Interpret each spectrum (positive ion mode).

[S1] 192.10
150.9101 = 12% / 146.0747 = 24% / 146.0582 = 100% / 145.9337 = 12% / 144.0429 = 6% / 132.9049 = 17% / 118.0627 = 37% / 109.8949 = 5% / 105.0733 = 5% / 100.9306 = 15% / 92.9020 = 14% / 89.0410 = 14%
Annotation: Reads as inorganic or metal-containing ion. This scan alone may not settle the call. It comes off at 265 s.

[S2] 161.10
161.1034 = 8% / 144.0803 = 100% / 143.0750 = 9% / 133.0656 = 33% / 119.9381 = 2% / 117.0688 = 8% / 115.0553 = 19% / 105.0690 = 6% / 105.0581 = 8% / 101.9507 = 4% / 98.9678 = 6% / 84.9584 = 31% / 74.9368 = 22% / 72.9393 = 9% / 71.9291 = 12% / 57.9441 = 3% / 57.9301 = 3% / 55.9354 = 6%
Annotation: Reads as inorganic or metal-containing ion. This scan alone may not settle the call. It comes off at 265 s.

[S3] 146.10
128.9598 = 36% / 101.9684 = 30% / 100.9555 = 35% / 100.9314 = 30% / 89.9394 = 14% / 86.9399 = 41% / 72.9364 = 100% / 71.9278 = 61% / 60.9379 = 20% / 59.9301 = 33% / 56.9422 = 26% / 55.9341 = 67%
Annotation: Reads as inorganic or metal-containing ion. It comes off at 265 s.

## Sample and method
Instrument: ABI Sciex 5600 TripleTOF
Sample: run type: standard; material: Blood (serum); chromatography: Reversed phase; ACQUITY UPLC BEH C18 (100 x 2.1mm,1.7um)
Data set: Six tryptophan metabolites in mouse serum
